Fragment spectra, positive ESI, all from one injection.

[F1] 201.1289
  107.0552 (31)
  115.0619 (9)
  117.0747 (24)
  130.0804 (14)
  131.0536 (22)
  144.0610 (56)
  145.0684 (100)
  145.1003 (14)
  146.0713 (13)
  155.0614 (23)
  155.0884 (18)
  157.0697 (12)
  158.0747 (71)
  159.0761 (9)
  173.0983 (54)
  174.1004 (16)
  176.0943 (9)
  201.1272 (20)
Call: Losses from the precursor: C2H4 to 173.0983, C2H6O to 155.0884, C4H8 to 145.0684. RT 5.1 min.

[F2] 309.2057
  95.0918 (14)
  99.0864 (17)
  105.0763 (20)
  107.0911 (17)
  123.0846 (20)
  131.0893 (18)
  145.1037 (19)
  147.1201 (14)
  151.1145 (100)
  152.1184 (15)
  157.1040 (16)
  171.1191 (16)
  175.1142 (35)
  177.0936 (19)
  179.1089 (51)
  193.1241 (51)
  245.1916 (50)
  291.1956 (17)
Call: Tentative composition C18H29O4+. Another ion of the same compound would help confirm this. Some main peaks are unassigned, so the spectrum may be mixed. RT 5.5 min.

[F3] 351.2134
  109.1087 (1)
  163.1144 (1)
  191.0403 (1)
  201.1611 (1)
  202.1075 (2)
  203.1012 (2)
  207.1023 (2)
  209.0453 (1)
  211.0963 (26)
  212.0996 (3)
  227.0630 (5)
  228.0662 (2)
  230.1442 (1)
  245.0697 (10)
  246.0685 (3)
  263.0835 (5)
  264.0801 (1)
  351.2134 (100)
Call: Tentatively the lipid FA 18:2;O3 (C18H32O5, [M+Na]+). RT 5.2 min.

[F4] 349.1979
  107.0924 (6)
  146.1133 (4)
  151.0689 (4)
  151.9744 (4)
  183.1589 (5)
  185.1032 (4)
  198.0590 (4)
  202.1061 (16)
  207.1000 (6) (C10H16NaO3+ (C8H14O2 lost))
  208.0985 (4)
  211.0957 (5) (C9H16NaO4+ (C9H14O lost))
  214.0537 (6)
  252.1865 (4)
  263.1246 (8)
  275.1588 (7)
  303.1599 (100) (C16H24NaO4+ (C2H6O lost))
  304.1582 (20)
  347.1768 (10)
Call: Tentative composition C18H30NaO5+. The call may need more than this one scan. RT 5.1 min.

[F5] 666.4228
  100.1176 (53)
  142.0927 (4)
  210.1483 (8)
  211.1602 (2)
  227.1767 (4) (C12H23N2O2+)
  247.1811 (55) (C15H23N2O+)
  248.1852 (8)
  275.1758 (100) (C16H23N2O2+)
  276.1769 (14)
  279.1672 (8) (C10H23N4O5+)
  325.1942 (3)
  357.2167 (5)
  360.2620 (2)
  388.2599 (52)
  389.2614 (11)
  501.3410 (34) (C34H45O3+ (C3H11N5O3 lost))
  502.3454 (14)
  622.0312 (5)
Call: Likely formula C37H55N5O6 ([M+H]+, ion C37H56N5O6+). Likely class: Carboxylic acids and derivatives. RT 4.5 min.

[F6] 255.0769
  158.0603 (3)
  185.0717 (22) (C11H9N2O+ (C3H2O2 lost))
  186.0561 (3)
  186.0780 (3)
  213.0674 (100) (C12H9N2O2+ (C2H2O lost))
  214.0711 (18)
Call: Tentatively N-Acetylquestiomycin A, CC(=O)Nc1cc2nc3ccccc3oc-2cc1=O (C14H10N2O3, [M+H]+). Likely class: Benzoxazines. RT 4.2 min.
Possible structures for C14H10N2O3 [M+H]+ (probability): N-Acetylquestiomycin A, CC(=O)Nc1cc2nc3ccccc3oc-2cc1=O (51%) | something else (49%)

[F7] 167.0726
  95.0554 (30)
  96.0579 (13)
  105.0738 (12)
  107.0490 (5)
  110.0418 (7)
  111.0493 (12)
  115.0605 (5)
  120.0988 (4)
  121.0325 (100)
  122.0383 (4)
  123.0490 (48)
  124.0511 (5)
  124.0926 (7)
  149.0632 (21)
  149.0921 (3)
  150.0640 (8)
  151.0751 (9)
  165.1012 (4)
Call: Losses from the precursor: H2O to 149.0632, C2H6O to 121.0325. RT 5.4 min.

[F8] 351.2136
  135.0798 (9) (C7H12NaO+)
  147.1210 (7)
  175.0303 (7)
  191.1022 (7)
  202.1081 (9)
  207.1016 (100) (C10H16NaO3+ (C8H16O2 lost))
  208.1070 (16)
  209.1131 (7)
  222.1225 (11)
  224.0937 (7)
  229.1126 (7)
  247.9340 (8)
  263.1246 (37)
  269.1146 (8)
  275.2055 (7)
  331.1774 (7)
  349.1967 (11)
  351.2146 (7) (C18H32NaO5+ precursor)
Call: Tentatively the lipid FA 18:2;O3 (C18H32O5, [M+Na]+). This scan alone may not settle the call. RT 5.2 min.

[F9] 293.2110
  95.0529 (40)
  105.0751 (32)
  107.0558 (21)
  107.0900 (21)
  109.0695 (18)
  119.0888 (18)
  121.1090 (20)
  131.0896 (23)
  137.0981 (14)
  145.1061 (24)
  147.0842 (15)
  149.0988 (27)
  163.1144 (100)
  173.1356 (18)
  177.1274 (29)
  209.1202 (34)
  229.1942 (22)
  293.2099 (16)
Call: Composition C18H29O3+; not identified further. Some main peaks are unassigned, so the spectrum may be mixed. RT 5.1 min.

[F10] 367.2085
  170.1033 (6)
  170.1264 (5)
  178.0499 (6)
  191.0012 (5)
  200.0794 (5)
  207.1013 (100) (C10H16NaO3+ (C8H16O3 lost))
  222.1527 (6)
  236.1291 (5)
  242.1344 (6)
  246.1194 (5)
  247.0979 (5)
  261.1078 (6)
  265.0844 (6)
  279.1144 (12)
  280.1151 (6)
  285.0684 (6)
  333.2000 (11)
  365.2225 (5)
Call: Tentatively the lipid FA 18:2;O4 (C18H32O6, [M+Na]+). This scan alone may not settle the call. RT 5.3 min.

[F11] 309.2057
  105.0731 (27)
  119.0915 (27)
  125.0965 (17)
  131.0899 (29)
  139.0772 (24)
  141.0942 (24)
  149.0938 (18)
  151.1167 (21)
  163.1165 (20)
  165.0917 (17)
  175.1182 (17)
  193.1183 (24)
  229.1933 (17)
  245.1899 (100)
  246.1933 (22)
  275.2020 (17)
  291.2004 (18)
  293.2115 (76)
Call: Composition C18H29O4+; not identified further. Some main peaks are unassigned, so the spectrum may be mixed. RT 5.7 min.

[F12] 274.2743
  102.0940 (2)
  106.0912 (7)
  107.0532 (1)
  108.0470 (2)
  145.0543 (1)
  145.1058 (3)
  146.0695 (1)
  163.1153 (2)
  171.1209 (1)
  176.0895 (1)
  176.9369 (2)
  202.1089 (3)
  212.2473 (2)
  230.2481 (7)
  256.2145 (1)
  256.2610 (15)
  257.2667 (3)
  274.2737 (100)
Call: Likely formula C16H35NO2 ([M+H]+, ion C16H36NO2+). RT 4.9 min.

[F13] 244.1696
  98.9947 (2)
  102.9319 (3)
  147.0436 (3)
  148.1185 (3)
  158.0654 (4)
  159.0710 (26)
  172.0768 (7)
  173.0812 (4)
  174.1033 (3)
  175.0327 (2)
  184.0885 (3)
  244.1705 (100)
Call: Tentative composition C16H22NO+. The call may need more than this one scan. RT 4.8 min.

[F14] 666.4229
  100.1179 (41)
  114.0961 (4)
  142.0892 (9)
  210.1524 (4)
  227.1755 (5)
  247.1809 (53) (C15H23N2O+)
  248.1865 (7)
  259.1823 (3)
  275.1756 (100)
  276.1814 (26)
  279.1698 (13)
  357.2190 (10) (C21H29N2O3+)
  374.2460 (6) (C21H32N3O3+)
  388.2591 (59)
  389.2572 (14) (C21H33N4O3+)
  501.3445 (49) (C28H45N4O4+ (C9H11NO2 lost))
  502.3465 (15)
  622.0449 (6)
Call: Likely formula C37H55N5O6 ([M+H]+, ion C37H56N5O6+). Likely class: Carboxylic acids and derivatives. RT 4.5 min.

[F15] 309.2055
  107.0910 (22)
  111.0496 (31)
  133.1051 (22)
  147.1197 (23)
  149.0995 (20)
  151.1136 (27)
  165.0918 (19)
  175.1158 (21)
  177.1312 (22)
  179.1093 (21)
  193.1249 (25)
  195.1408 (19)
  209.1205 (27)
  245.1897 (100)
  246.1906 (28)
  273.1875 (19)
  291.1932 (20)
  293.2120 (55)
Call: Composition C18H29O4+; not identified further. This scan alone may not settle the call. Some main peaks are unassigned, so the spectrum may be mixed. RT 5.6 min.

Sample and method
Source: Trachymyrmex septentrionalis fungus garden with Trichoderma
Acquired on: impact
Preparation in this study: DCM:MeOH 2:1 extraction; UltiMate 3000 UPLC, Kinetex 1.7 um C18 column (50x2.1 mm), Maxis Q-TOF (Bruker) ESI positive MS/MS.
Extract: dichloromethane-methanol 2:1
Material: fungus garden
Study: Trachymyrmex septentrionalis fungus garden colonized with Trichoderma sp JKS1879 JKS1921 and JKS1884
